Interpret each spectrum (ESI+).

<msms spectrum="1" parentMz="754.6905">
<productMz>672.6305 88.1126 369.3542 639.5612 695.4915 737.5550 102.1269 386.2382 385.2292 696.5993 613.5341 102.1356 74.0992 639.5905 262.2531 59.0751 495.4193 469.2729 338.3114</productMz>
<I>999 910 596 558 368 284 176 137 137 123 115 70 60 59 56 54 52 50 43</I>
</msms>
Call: Main product ions: 672.6305 C44H82NO3+, 369.3542 C27H45+. Tentative composition C46H92NO6+. Confidence 0.56. RT = 9.1 min

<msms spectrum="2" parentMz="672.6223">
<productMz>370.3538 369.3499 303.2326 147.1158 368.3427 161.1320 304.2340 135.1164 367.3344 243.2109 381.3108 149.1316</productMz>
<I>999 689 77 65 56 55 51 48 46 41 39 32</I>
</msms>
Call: The ion is C42H83NNaO3+. Another ion of the same compound would help confirm this. RT = 9.2 min

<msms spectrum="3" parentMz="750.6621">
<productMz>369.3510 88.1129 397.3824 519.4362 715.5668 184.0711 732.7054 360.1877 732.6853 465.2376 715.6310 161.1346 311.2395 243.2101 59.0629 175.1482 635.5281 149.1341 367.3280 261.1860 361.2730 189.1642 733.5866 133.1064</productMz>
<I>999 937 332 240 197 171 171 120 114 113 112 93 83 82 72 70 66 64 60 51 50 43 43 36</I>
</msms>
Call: Precursor loses H2O + NH3 to 715.6310. Low-mass fragments fit 88.1129 C5H14N+. RT = 9.2 min

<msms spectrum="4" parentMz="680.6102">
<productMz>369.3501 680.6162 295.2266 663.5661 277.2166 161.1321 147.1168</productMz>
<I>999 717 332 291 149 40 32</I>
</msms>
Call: Tentative formulas, best first: C42H82NO5+ 0.20. RT = 9.4 min

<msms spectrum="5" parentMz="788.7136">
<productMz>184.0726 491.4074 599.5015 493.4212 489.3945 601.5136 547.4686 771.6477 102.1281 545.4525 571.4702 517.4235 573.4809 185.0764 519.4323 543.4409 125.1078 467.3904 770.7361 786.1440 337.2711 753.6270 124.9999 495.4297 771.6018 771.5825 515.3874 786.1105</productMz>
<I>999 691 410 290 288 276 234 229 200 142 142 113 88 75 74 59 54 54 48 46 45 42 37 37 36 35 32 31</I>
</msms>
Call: Low-mass fragments fit 125.1078 C7H13N2+, 102.1281 C6H16N+. RT = 9.4 min

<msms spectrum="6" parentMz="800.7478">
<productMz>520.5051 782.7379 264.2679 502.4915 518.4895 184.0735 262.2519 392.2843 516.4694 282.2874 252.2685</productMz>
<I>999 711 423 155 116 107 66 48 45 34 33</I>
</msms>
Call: Precursor loses H2O to 782.7379. Main product ions: 782.7379 C52H96NO3+, 520.5051 C34H66NO2+, 518.4895 C34H64NO2+, 264.2679 C18H34N+, 262.2519 C18H32N+. Tentative composition C52H98NO4+. Confidence 0.71. RT = 9.5 min.
Structure candidates for C52H97NO4 [M+H]+, most likely first: CCCCCC=CCC=CCCCCCCCC(=O)OCC(NC(=O)CCCCCCCCCCCCCCC)C(O)C=CCCCCCCCCCCCCC (in silico), p=0.14 | none of these, p=0.86

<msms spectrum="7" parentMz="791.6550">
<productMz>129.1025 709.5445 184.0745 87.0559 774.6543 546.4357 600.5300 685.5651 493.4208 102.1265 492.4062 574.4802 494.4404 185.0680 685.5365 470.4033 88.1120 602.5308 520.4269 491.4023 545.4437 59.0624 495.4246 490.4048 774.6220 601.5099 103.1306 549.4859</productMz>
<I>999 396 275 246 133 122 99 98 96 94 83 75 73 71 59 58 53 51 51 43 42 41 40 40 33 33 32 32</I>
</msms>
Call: Low-mass fragments fit 88.1120 C5H14N+, 87.0559 C3H7N2O+. RT = 9.5 min

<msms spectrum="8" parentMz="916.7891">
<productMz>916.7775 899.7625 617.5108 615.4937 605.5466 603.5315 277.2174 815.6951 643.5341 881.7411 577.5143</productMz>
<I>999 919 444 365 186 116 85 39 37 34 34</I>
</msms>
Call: Fragments: 617.5108 C39H69O5+, 605.5466 C39H73O4+, 603.5315 C39H71O4+. The ion is C57H106NO7+. RT = 9.8 min

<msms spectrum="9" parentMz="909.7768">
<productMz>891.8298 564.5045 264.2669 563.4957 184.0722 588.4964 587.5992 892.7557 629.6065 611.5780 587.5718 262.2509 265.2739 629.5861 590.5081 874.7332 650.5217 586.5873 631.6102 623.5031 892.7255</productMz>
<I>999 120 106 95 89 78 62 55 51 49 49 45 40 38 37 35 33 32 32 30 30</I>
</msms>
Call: The ion is C57H106NaO6+. Another ion of the same compound would help confirm this. RT = 10.2 min

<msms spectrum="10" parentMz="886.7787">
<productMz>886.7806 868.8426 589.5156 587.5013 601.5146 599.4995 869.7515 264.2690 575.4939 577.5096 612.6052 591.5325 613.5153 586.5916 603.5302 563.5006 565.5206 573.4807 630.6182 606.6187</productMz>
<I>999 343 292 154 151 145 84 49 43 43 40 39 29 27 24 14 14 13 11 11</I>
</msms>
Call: Peaks explained: 599.4995 C39H67O4+, 589.5156 C38H69O4+, 587.5013 C38H67O4+, 264.2690 C18H34N+. The ion is C56H104NO6+. Class: Glycerolipids. Confidence 1.00. RT = 10.4 min

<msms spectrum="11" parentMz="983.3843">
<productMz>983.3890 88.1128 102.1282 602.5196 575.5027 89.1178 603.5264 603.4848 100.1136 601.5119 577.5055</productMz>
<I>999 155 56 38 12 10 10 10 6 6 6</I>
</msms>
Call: Low-mass fragments fit 102.1282 C6H16N+, 88.1128 C5H14N+. RT = 10.5 min

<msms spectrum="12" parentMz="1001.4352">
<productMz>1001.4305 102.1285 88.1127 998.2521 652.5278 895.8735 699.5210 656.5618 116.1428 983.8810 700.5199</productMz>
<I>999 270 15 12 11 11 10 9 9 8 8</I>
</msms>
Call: Low-mass fragments fit 102.1285 C6H16N+, 88.1127 C5H14N+. RT = 10.5 min

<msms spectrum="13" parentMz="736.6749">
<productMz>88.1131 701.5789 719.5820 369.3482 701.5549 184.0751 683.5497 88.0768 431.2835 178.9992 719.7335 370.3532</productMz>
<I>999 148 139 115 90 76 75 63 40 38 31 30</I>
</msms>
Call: Low-mass fragments fit 88.1131 C5H14N+, 88.0768 C4H10NO+. RT = 10.8 min

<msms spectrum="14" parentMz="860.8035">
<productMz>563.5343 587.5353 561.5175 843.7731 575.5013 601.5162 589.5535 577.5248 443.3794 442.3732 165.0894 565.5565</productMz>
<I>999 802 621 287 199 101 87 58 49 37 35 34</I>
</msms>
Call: Tentative composition C55H106NO5+. Another ion of the same compound would help confirm this. RT = 10.8 min

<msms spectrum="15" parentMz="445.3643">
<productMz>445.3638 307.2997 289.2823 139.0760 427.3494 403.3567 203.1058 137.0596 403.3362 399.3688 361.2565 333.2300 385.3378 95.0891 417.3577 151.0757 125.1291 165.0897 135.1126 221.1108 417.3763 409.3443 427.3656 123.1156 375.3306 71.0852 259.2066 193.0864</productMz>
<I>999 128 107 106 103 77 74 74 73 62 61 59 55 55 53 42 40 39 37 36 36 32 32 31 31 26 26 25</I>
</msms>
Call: Precursor loses 2 H2O to 409.3443, C2H2O to 403.3567. Low-mass fragments fit 135.1126 C5H15N2O2+, 71.0852 C5H11+. RT = 11.2 min

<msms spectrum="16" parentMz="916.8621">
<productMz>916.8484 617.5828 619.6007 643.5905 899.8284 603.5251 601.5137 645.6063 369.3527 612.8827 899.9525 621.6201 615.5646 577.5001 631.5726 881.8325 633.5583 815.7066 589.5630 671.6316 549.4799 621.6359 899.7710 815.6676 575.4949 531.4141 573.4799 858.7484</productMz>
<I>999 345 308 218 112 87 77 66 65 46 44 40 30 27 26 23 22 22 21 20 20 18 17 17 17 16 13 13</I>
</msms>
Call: Assigned ions: 881.8325 C59H109O4+, 671.6316 C45H83O3+, 621.6201 C41H81O3+, 619.6007 C41H79O3+, 617.5828 C41H77O3+, 369.3527 C27H45+. Tentative composition C59H114NO5+. Class: Glycerolipids. Confidence 0.81. RT = 11.3 min

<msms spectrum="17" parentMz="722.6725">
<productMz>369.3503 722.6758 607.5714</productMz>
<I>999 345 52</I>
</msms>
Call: Tentatively the lipid CE 22:2 (C49H84O2, [M+NH4]+). Confidence 0.51. RT = 11.4 min

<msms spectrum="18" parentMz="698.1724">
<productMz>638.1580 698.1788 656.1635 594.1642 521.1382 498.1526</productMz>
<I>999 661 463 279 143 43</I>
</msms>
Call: Precursor loses C2H2O to 656.1635, C2H4O2 to 638.1580. RT = 11.6 min

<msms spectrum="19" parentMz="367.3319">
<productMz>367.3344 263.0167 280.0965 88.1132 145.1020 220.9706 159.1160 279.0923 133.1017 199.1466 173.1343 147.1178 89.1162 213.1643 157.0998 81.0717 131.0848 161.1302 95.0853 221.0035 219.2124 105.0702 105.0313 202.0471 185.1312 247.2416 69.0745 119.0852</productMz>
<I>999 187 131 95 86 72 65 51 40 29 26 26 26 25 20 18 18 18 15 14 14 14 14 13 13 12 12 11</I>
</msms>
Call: Low-mass fragments fit 145.1020 C11H13+, 133.1017 C10H13+, 88.1132 C5H14N+. RT = 13.6 min

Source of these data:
Organism or sample type: Homo sapiens
Clinical group: Coats disease
Dataset: Metabolomics Workbench ST000669 - GNPS - Characterization of Retinal Exudates in Coats Disease - lipid profile
Accession: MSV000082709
